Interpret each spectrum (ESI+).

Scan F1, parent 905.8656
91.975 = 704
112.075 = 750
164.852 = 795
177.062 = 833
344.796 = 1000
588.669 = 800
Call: Composition C57H113N2O5+; not identified further. Another ion of the same compound would help confirm this.

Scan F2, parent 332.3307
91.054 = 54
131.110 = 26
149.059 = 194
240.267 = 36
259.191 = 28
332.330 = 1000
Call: Composition C23H42N+; not identified further.

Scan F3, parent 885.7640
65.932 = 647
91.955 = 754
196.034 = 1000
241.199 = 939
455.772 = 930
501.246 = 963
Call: Tentative composition C55H106KO5+. Another ion of the same compound would help confirm this. Some main peaks are unassigned, so the spectrum may be mixed.

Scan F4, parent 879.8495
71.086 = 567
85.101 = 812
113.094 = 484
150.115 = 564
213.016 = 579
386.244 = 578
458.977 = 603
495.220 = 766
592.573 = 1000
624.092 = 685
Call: Composition C55H111N2O5+; not identified further. Another ion of the same compound would help confirm this.

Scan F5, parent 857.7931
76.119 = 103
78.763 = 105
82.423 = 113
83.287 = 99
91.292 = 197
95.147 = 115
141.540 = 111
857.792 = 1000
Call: Tentative composition C54H106NaO5+. Another ion of the same compound would help confirm this.

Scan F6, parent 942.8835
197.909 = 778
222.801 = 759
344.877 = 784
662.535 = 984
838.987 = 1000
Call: Tentative composition C61H116NO5+. Another ion of the same compound would help confirm this. Some main peaks are unassigned, so the spectrum may be mixed.

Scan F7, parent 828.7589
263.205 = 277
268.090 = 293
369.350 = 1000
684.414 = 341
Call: Likely the lipid CE 30:5 (C57H94O2, [M+NH4]+).
Fragment ions: 369.350: C27H45+

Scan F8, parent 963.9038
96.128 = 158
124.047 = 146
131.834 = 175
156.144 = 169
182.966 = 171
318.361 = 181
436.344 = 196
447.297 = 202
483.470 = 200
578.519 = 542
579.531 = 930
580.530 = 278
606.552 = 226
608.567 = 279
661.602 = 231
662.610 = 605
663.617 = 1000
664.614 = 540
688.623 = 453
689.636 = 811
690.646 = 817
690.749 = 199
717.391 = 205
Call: Tentative composition C60H119N2O6+. Another ion of the same compound would help confirm this.

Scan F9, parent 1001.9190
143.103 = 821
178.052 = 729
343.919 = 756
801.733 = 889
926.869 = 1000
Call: Tentative composition C63H121N2O6+. Another ion of the same compound would help confirm this.

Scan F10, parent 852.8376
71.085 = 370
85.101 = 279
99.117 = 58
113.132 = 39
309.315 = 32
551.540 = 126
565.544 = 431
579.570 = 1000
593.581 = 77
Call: Tentative composition C54H110NO5+.
Fragment ions: 71.085: C5H11+ | 85.101: C6H13+ | 99.117: C7H15+ | 551.540: C36H71O3+ | 579.570: C38H75O3+

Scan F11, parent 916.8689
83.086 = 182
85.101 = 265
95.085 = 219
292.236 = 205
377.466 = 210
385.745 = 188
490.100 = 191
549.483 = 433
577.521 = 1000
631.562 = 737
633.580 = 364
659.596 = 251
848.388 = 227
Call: Composition C59H114NO5+; not identified further.

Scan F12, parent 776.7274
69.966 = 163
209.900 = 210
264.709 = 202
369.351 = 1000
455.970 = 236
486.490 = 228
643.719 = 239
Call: Likely the lipid CE 26:3 (C53H90O2, [M+NH4]+). Some main peaks are unassigned, so the spectrum may be mixed.

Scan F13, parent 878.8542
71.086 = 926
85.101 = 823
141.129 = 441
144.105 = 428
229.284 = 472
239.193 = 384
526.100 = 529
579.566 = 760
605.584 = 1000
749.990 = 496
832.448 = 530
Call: Ion C56H112NO5+, likely [M+NH4]+ of C56H108O5; structure open.

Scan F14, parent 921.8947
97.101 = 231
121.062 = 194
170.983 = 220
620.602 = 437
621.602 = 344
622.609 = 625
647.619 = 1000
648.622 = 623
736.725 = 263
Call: Ion C58H117N2O5+, likely [M+NH4]+ of C58H113NO5; structure open.
Ranked candidates for C58H113NO5 [M+NH4]+: CCCCCCCCCCCCCCCCCC(=O)OCCN(CCOC(=O)CCCCCCCCCCCCCCCCC)C(=O)CCCCCCCCCCCCCCCCC (0.22) | CCCCCCC=CCCCCCCCCCC(=O)OC(CCCCCCCCCCCCCCCC)CC(=O)NC(CO)C(O)CCCCCCCCCCCCCCCCCC (0.11) | CCCCCCC=CCCCCCCCCCC(=O)OC(CCCCCCCCCCCCCCCCC)CC(=O)NC(CO)C(O)CCCCCCCCCCCCCCCCC (0.07) | CCCCCCCCCC=CCCCCCC(CC(=O)NC(CO)C(O)CCCCCCCCCCCCCCCCCCC)OC(=O)CCCCCCCCCCCCCCCC (0.04) | CCCCCCC=CCCCCCCCC(CC(=O)NC(CO)C(O)CCCCCCCCCCCCCCCCCCC)OC(=O)CCCCCCCCCCCCCCCCC (0.04) | not listed (0.52)
Fragment ions: 97.101: C7H13+ | 622.609: C40H80NO3+

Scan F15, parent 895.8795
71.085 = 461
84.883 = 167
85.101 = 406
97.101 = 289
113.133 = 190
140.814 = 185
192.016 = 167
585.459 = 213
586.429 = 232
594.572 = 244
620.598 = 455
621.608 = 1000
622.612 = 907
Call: Tentative composition C56H115N2O5+. Another ion of the same compound would help confirm this.

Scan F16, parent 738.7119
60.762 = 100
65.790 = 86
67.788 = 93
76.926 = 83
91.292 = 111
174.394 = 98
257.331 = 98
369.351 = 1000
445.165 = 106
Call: Composition C50H92NO2+; not identified further.
Ranked candidates for C50H88O2 [M+NH4]+: CCCCCCCCCCCCCCCCCCCCCC(=O)OC1CCC2(C)C(=CCC3C2CCC2(C)C(C(C)C=CC(C)C(C)C)CCC32)C1 (0.19) | CCCCCCCCCCCC=CCCCCCCCC(=O)OC1CCC2(C)C(=CCC3C2CCC2(C)C(C(C)CCC(CC)C(C)C)CCC32)C1 (0.05) | CCCCCCCCCCCCCCCCCCCCC(=O)OC1CCC2(C)C(=CCC3C2CCC2(C)C(C(C)C=CC(CC)C(C)C)CCC32)C1 (0.04) | not listed (0.72)
Fragment ions: 369.351: C27H45+

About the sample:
Sample origin: Homo sapiens
Acquired on: Thermo Q Exactive Orbitrap
Study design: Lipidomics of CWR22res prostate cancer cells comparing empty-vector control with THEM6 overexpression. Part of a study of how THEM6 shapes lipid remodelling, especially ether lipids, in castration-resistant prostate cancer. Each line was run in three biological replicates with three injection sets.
Strain: CWR22res
Extract: butanol-methanol 1:1
Genotype: empty vector control
Material: prostate cancer cells
Sample metadata: condition: CWR22res_EV
Study: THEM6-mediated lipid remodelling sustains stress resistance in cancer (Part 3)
